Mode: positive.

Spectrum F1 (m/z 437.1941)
m=83.0505 i=17, m=101.0601 i=31 C5H9O2+
m=111.0456 i=88, m=129.0546 i=43 C6H9O3+
m=129.0927 i=34, m=155.0701 i=99
m=156.0736 i=36, m=157.0759 i=15
m=157.0879 i=66, m=173.0838 i=17
m=175.0971 i=30 C8H15O4+, m=201.1120 i=199 C10H17O4+
m=202.1154 i=40, m=437.1928 i=999 precursor
Tentative composition C24H30NaO6+. A better scan would help confirm this. Observed at 5.4 min.
Ranked candidates for C24H30O6 [M+Na]+: Dimethyldibenzylidene sorbitol, Cc1ccc(C2OC3COC(c4ccc(C)c(C)c4)OC3C(C(O)CO)O2)cc1C 19%; CCc1ccc(C2OC3COC(c4ccc(CC)cc4)OC3C(C(O)CO)O2)cc1 6%; something else 75%

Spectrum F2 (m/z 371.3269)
m=85.0288 i=22, m=123.0805 i=108 C8H11O+
m=175.0863 i=23, m=193.1000 i=82
m=268.2361 i=52, m=268.2632 i=999 C17H34NO+
m=269.2665 i=233, m=315.1706 i=53
Tentative composition C21H43N2O3+. Observed at 5.4 min.

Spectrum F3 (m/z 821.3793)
m=83.0496 i=65 C5H7O+, m=111.0442 i=161 C6H7O2+
m=127.0753 i=45 C7H11O2+, m=129.0546 i=50 C6H9O3+
m=155.0700 i=999, m=156.0733 i=91
m=173.0806 i=336 C8H13O4+, m=174.0839 i=28
m=199.0961 i=31, m=217.1067 i=303 C10H17O5+
m=218.1100 i=33, m=389.1798 i=91 C18H29O9+
m=433.2061 i=80 C20H33O10+, m=821.3784 i=79 precursor
Tentative composition C38H61O19+. Observed at 5.5 min.
Ranked candidates for C38H60O19 [M+H]+: O=C1CCCCC(=O)OCCOCCOC(=O)CCCCC(=O)OCCOC(=O)CCCCC(=O)OCCOCCOC(=O)CCCCC(=O)OCCOCCO1 (in silico) 18%; something else 82%

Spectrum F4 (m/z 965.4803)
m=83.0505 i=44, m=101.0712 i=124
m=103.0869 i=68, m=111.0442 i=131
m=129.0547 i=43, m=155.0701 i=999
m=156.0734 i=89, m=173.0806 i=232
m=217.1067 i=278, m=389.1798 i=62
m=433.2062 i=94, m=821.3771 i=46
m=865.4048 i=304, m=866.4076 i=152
By mass alone: 103.0869 C4H11N2O+, 101.0712 C4H9N2O+. No formula scored well. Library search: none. Observed at 5.5 min.

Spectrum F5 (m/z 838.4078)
m=83.0496 i=49 C5H7O+, m=111.0443 i=142 C6H7O2+
m=127.0754 i=39, m=129.0546 i=46 C6H9O3+
m=155.0701 i=999, m=156.0734 i=92
m=173.0807 i=344 C8H13O4+, m=199.0962 i=37
m=217.1068 i=347 C10H17O5+, m=218.1101 i=43
m=389.1801 i=110 C18H29O9+, m=433.2063 i=108 C20H33O10+
m=821.3788 i=300 C38H61O19+ loss of NH3, m=822.3818 i=162 C37H60NO19+ loss of CH4
Ion C38H64NO19+, likely [M+NH4]+ of C38H60O19; structure open. Observed at 5.5 min.

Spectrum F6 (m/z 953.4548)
m=83.0497 i=56 C5H7O+, m=87.0922 i=97
m=89.0714 i=67, m=89.1077 i=54
m=111.0442 i=144 C6H7O2+, m=155.0701 i=999
m=156.0734 i=94, m=173.0807 i=260 C8H13O4+
m=217.1068 i=265 C10H17O5+, m=389.1802 i=63 C18H29O9+
m=433.2061 i=83 C20H33O10+, m=865.4052 i=76 C40H65O20+ loss of C4H8O2
m=866.4079 i=60, m=887.3868 i=79 C42H63O20+ loss of C2H10O2
Tentative composition C44H73O22+. Another ion of the same compound would help confirm this. Observed at 5.5 min.

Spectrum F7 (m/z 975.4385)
m=103.0763 i=17 C5H11O2+, m=111.0457 i=58
m=111.0919 i=97, m=112.0884 i=156
m=113.1082 i=22, m=123.0815 i=22 C8H11O+
m=155.0702 i=278, m=156.0756 i=44
m=173.0834 i=63, m=217.1104 i=90
m=271.1463 i=18, m=433.2122 i=44
m=865.4230 i=52, m=975.4382 i=999 precursor
Tentative composition C44H72NaO22+. Another ion of the same compound would help confirm this. Observed at 5.5 min.

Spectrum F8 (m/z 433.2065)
m=83.0496 i=68 C5H7O+, m=101.0600 i=24
m=111.0442 i=171 C6H7O2+, m=113.0599 i=22
m=127.0754 i=47 C7H11O2+, m=129.0546 i=31
m=155.0700 i=999, m=156.0733 i=100
m=173.0806 i=223 C8H13O4+, m=174.0840 i=23
m=217.1067 i=158 C10H17O5+, m=261.1329 i=25
m=389.1798 i=76 C18H29O9+ loss of C2H4O, m=433.2062 i=328 precursor
Tentatively 1,4,7,14,17,20-hexaoxacyclohexacosane-8,13,21,26-tetrone, O=C1CCCCC(=O)OCCOCCOC(=O)CCCCC(=O)OCCOCCO1 (C20H32O10, [M+H]+). Class: Carboxylic acids and derivatives. Observed at 5.6 min.
Ranked candidates for C20H32O10 [M+H]+: 1,4,7,14,17,20-hexaoxacyclohexacosane-8,13,21,26-tetrone, O=C1CCCCC(=O)OCCOCCOC(=O)CCCCC(=O)OCCOCCO1 67%; something else 33%

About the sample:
Species: Homo sapiens
Instrument: Q Exactive
Study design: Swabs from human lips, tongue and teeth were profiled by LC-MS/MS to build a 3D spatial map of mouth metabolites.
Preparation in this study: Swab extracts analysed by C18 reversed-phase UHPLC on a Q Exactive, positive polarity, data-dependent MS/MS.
Material: mouth swab
Method: C18 RP-UHPLC, Q Exactive, positive mode
Data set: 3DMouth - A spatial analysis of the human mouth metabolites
